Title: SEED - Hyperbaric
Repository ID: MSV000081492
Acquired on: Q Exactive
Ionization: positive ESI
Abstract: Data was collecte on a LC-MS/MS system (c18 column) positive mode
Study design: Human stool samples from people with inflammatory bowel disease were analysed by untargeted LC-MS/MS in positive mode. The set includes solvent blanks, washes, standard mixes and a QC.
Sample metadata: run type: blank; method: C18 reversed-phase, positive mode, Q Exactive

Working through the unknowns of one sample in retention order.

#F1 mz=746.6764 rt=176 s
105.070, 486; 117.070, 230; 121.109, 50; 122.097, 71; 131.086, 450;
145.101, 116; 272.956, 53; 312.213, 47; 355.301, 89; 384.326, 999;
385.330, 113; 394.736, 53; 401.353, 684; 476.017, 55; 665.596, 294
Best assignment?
Ranked ion formulas (unconfirmed): C46H88N3O4+ (83% of fragment height).

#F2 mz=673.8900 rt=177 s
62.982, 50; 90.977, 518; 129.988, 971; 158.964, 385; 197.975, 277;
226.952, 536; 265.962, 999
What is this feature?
Likely inorganic or metal-containing ion. Estimated probability 0.80.

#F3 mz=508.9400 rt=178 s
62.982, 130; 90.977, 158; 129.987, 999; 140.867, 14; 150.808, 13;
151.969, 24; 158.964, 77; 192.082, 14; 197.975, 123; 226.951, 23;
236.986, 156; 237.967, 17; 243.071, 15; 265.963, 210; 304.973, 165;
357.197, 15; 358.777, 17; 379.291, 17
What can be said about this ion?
Likely inorganic or metal-containing ion. Estimated probability 0.80.

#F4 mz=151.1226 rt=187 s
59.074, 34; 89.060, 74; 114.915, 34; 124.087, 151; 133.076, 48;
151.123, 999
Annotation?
Ion formula probably C9H15N2+.

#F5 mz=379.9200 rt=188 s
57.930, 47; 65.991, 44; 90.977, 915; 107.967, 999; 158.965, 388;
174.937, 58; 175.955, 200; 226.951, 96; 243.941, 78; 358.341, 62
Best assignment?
Likely inorganic or metal-containing ion. Estimated probability 0.80.

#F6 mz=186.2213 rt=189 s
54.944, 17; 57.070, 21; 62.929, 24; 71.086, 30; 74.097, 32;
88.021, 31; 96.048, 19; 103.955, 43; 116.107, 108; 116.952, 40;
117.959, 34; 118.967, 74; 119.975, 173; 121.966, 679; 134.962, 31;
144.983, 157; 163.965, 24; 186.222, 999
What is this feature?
Ion formula probably C12H28N+. The call may need more than this one scan.

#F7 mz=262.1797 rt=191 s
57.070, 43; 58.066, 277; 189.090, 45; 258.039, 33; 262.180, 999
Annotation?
Ion formula probably C16H24NO2+. Estimated probability 0.80.
Assigned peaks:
  57.070 = C4H9+
  58.066 = C3H8N+
  189.090 = C12H13O2+ loss of C4H11N
  262.180 = C16H24NO2+ (precursor)

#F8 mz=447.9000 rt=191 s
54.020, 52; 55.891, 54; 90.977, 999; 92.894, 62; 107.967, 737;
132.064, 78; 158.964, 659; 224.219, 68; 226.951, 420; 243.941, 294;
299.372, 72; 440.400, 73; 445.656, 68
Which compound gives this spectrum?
Likely inorganic or metal-containing ion. Estimated probability 0.80.

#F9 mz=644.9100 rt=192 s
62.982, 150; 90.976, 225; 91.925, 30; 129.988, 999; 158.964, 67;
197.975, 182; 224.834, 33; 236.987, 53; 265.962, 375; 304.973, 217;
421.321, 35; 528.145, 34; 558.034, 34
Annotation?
Likely inorganic or metal-containing ion. Estimated probability 0.80.

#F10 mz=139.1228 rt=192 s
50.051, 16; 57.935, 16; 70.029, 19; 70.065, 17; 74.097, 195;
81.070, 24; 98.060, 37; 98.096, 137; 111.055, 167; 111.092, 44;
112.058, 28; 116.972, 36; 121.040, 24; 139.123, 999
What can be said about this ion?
Ion formula probably C8H15N2+. Estimated probability 0.87.
Assigned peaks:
  70.065 = C4H8N+ loss of C4H7N
  74.097 = C4H12N+ loss of C4H3N
  81.070 = C6H9+ loss of C2H6N2
  98.096 = C6H12N+ loss of C2H3N
  111.092 = C6H11N2+ loss of C2H4
  139.123 = C8H15N2+ (precursor)

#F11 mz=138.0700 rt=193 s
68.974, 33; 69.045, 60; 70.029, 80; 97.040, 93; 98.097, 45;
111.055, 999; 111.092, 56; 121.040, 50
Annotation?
No confident match or formula.

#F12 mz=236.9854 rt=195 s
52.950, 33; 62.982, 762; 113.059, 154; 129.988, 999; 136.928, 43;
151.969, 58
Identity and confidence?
Likely inorganic or metal-containing ion. Estimated probability 0.80.

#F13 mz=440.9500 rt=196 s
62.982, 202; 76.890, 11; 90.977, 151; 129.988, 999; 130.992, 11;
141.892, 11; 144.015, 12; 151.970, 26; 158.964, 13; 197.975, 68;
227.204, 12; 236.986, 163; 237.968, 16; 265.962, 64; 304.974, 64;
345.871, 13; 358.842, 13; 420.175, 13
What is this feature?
Likely inorganic or metal-containing ion. Estimated probability 0.80.

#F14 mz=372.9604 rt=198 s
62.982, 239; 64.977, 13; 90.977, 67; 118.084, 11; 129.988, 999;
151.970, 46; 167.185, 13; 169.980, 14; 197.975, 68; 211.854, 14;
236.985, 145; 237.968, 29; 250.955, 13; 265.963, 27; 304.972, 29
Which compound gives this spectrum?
Likely inorganic or metal-containing ion. Estimated probability 0.80.

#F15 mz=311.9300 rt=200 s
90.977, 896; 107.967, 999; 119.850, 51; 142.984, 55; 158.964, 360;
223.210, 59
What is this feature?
Likely inorganic or metal-containing ion. Estimated probability 0.80.

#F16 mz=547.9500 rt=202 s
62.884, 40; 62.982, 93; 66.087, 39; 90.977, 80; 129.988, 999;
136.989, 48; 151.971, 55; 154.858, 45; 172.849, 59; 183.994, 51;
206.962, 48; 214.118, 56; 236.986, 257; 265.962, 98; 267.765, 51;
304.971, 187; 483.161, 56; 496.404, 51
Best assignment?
Likely inorganic or metal-containing ion. Estimated probability 0.80.

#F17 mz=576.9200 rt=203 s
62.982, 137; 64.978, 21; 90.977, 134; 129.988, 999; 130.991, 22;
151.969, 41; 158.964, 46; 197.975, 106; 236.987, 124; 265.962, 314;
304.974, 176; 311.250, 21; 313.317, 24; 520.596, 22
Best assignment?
Likely inorganic or metal-containing ion. Estimated probability 0.80.

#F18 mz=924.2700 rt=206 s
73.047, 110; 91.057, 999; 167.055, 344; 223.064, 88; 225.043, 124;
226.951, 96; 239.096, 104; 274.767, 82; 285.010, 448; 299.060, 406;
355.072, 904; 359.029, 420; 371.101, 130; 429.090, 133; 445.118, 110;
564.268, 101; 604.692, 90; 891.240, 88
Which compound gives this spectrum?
Likely siloxane background ion. Estimated probability 0.95.

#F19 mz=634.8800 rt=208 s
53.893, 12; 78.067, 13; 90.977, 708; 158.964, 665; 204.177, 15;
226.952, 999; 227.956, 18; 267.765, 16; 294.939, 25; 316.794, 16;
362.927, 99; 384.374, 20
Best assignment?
Likely inorganic or metal-containing ion. Estimated probability 0.80.

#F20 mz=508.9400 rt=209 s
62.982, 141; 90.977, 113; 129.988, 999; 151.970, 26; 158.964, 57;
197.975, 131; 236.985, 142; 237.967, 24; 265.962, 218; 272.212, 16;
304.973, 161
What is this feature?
Likely inorganic or metal-containing ion. Estimated probability 0.80.

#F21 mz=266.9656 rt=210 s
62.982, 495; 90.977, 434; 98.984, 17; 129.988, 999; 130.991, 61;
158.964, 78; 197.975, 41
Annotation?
Likely inorganic or metal-containing ion. Estimated probability 0.80.

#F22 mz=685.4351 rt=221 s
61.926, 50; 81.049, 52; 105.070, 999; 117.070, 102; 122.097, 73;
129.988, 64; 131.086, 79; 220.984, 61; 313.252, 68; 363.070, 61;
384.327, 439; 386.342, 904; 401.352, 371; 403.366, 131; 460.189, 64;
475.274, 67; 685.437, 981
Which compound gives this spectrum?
Ion formula C42H63NaO4P+; adduct and structure open. Another ion of the same compound would help confirm this.

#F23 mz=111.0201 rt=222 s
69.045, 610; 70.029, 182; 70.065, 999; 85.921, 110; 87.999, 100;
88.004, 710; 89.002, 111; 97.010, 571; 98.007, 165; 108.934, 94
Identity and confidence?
No annotation.

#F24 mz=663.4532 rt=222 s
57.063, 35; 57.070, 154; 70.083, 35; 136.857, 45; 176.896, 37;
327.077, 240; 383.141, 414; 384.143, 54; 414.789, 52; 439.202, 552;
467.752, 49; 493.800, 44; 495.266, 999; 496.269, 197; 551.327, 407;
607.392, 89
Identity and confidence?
[M+H]+ of C42H63O4P, probably Tris(2,4-di-tert-butylphenyl)phosphate, CC(C)(C)c1ccc(OP(=O)(Oc2ccc(C(C)(C)C)cc2C(C)(C)C)Oc2ccc(C(C)(C)C)cc2C(C)(C)C)c(C(C)(C)C)c1. Likely class: Organic phosphoric acids and derivatives. Estimated probability 0.80.
Ranked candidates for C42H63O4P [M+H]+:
  Tris(2,4-di-tert-butylphenyl)phosphate, CC(C)(C)c1ccc(OP(=O)(Oc2ccc(C(C)(C)C)cc2C(C)(C)C)Oc2ccc(C(C)(C)C)cc2C(C)(C)C)c(C(C)(C)C)c1 80%
  not listed 20%
Assigned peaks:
  57.070 = C4H9+ (*C(C)(C)C)
  327.077 = C18H16O4P+
  383.141 = C22H24O4P+
  439.202 = C26H32O4P+
  495.266 = C30H40O4P+ loss of C12H24
  551.327 = C34H48O4P+ loss of C8H16
  607.392 = C38H56O4P+ loss of C4H8

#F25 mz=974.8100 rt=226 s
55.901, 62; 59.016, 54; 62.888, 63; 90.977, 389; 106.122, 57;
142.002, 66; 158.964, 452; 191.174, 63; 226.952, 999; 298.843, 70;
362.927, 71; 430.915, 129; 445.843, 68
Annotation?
Probably not a sample metabolite as such: salt cluster ion, C14H10O24F6Na13+. Estimated probability 0.88.
